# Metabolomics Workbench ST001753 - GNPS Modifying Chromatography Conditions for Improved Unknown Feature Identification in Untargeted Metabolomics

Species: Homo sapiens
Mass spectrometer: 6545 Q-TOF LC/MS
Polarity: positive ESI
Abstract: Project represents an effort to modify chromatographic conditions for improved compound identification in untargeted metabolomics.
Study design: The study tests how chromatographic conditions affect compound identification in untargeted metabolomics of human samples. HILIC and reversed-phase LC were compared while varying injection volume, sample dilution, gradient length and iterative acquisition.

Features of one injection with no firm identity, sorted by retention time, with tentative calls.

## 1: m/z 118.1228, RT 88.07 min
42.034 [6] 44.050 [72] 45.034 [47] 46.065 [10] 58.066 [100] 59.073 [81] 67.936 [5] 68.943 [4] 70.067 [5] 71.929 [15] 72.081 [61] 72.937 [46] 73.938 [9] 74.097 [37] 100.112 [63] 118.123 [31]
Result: Likely N,N-Diethylethanolamine, CCN(CC)CCO (C6H15NO, [M+H]+). Class: Organonitrogen compounds.
Fragment ions: m/z 118.123 precursor; m/z 100.112 C6H14N+ (H2O lost); m/z 74.097 C4H12N+ (C2H4O lost); m/z 72.081 C4H10N+ (C2H6O lost); m/z 58.066 C3H8N+ (C3H8O lost); m/z 46.065 C2H8N+ (C4H8O lost); m/z 45.034 C2H5O+ (C4H11N lost); m/z 44.050 C2H6N+ (C4H10O lost); m/z 42.034 C2H4N+ (C4H12O lost)
Chance of each structure for C6H15NO [M+H]+: 0.78 N,N-Diethylethanolamine, CCN(CC)CCO; 0.22 not listed

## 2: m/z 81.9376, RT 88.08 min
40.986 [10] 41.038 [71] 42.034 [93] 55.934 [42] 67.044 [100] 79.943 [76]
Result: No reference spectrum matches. Formula: undetermined.

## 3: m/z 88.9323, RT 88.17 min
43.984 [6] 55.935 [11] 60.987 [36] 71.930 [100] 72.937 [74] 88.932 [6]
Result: Likely inorganic or metal-containing ion.

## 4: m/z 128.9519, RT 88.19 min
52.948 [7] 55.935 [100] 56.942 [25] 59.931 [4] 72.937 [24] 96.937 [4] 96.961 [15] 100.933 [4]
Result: Likely inorganic or metal-containing ion.

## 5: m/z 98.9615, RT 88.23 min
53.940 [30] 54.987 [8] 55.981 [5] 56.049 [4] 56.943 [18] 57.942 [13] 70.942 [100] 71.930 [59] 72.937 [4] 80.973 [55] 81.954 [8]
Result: Likely inorganic or metal-containing ion.

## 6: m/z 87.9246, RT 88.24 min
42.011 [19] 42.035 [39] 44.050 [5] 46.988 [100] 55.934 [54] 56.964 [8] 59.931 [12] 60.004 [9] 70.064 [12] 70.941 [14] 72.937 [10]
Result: Likely inorganic or metal-containing ion.

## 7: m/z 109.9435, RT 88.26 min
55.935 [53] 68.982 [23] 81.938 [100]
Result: Likely inorganic or metal-containing ion.

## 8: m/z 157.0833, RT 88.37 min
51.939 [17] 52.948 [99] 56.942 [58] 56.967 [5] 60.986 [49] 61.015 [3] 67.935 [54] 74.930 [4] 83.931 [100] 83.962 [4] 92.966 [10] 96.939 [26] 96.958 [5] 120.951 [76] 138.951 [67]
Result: Likely inorganic or metal-containing ion.

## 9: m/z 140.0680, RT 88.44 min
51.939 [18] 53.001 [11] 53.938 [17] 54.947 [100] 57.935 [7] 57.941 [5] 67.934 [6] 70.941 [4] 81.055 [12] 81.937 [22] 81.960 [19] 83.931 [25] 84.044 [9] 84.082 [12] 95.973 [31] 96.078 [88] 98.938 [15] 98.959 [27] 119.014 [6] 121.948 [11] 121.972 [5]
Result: Best ion formula, uncertain: C5H11NNaO2+. The call may need more than this one scan. Some main peaks are unassigned, so the spectrum may be mixed.

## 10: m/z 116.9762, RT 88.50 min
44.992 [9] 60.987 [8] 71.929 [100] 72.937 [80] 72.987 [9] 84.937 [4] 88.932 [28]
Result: Likely inorganic or metal-containing ion.

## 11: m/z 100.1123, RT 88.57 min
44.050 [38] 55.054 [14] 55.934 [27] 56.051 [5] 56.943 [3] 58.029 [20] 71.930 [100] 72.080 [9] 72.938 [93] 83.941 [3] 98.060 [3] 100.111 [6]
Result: C6H14N+; most likely C6H13N as [M+H]+. No structure assigned. Some main peaks are unassigned, so the spectrum may be mixed.

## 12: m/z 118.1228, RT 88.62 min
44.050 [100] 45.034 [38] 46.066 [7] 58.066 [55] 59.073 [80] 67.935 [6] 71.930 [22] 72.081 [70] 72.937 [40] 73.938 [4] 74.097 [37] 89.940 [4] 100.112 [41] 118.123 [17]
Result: [M+H]+ of C6H15NO; probably N,N-Diethylethanolamine, CCN(CC)CCO or a near isomer. Class: Organonitrogen compounds.
Fragment ions: m/z 118.123 precursor; m/z 100.112 C6H14N+ (H2O lost); m/z 74.097 C4H12N+ (C2H4O lost); m/z 72.081 C4H10N+ (C2H6O lost); m/z 58.066 C3H8N+ (C3H8O lost); m/z 46.066 C2H8N+ (C4H8O lost); m/z 45.034 C2H5O+ (C4H11N lost); m/z 44.050 C2H6N+ (C4H10O lost)
Chance of each structure for C6H15NO [M+H]+: 0.42 N,N-Diethylethanolamine, CCN(CC)CCO; 0.58 not listed

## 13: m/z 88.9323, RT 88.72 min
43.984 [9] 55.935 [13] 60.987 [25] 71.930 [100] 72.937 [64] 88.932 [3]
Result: Likely inorganic or metal-containing ion.

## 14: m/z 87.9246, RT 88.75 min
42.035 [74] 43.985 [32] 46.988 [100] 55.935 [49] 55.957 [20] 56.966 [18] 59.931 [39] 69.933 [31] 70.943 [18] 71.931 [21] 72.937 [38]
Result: Likely inorganic or metal-containing ion.

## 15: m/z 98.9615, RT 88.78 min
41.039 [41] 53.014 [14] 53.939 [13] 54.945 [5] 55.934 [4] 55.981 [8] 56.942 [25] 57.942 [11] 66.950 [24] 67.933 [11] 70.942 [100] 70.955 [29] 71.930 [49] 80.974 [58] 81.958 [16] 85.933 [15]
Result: Likely inorganic or metal-containing ion.

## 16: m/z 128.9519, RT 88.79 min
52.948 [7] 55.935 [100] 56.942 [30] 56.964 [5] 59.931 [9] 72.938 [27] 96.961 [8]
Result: Likely inorganic or metal-containing ion.

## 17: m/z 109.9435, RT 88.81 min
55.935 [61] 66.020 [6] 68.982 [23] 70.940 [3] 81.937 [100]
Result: Likely inorganic or metal-containing ion.

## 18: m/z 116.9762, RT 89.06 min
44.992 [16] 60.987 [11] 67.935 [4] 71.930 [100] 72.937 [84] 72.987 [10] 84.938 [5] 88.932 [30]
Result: Likely inorganic or metal-containing ion.

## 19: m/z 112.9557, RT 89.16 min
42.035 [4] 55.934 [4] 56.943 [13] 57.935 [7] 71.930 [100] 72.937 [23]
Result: Likely inorganic or metal-containing ion.
